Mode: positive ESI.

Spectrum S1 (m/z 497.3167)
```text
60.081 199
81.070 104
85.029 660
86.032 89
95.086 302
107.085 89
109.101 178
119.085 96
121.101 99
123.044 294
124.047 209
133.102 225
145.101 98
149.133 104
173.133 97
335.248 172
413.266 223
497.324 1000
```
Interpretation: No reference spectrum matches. Formula: undetermined. By mass alone: 173.133 C13H17+, 149.133 C11H17+, 145.101 C11H13+, 133.102 C10H13+, 121.101 C9H13+, 119.085 C9H11+, 109.101 C8H13+, 107.085 C8H11+, 95.086 C7H11+, 85.029 C4H5O2+, 81.070 C6H9+, 60.081 C3H10N+. Commonly read as 85.029 (the acylcarnitine marker), though other structures fit. Retention 276 s.

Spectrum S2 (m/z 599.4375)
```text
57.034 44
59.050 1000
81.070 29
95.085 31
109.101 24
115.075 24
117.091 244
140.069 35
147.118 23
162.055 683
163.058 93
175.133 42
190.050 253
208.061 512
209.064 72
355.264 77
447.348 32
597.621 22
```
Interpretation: [M+H]+ of C30H62O11; probably PPG (10), CC(O)COC(C)COC(C)COC(C)COC(C)COC(C)COC(C)COC(C)COC(C)COC(C)CO or a near isomer. Much of the strong signal is not assigned to this ion. Retention 278 s.

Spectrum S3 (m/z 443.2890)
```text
60.081 103 "C3H10N+"
69.070 70 "C5H9+"
81.070 92 "C6H9+"
83.086 62 "C6H11+"
85.029 652 "C4H5O2+"
95.086 152 "C7H11+"
107.086 62 "C8H11+"
109.101 102 "C8H13+"
121.101 76 "C9H13+"
123.117 33 "C9H15+"
133.102 61 "C10H13+"
147.117 32 "C11H15+"
149.096 76 "C10H13O+"
149.133 69 "C11H17+"
161.133 70 "C12H17+"
175.149 57 "C13H19+"
189.164 55 "C14H21+"
443.289 1000 "C24H40N2NaO4+ precursor"
```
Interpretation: Best ion formula, uncertain: C24H40N2NaO4+. Another ion of the same compound would help confirm this. Confidence 0.67. Retention 278 s.

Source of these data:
Organism: Mus musculus
MS platform: QExactive
Time: 2 weeks
Material: feces
Strain: DBA/2J
Title: Mouse Paroxetine administration
Keywords: fecal metabolome, paroxetine, mouse
Repository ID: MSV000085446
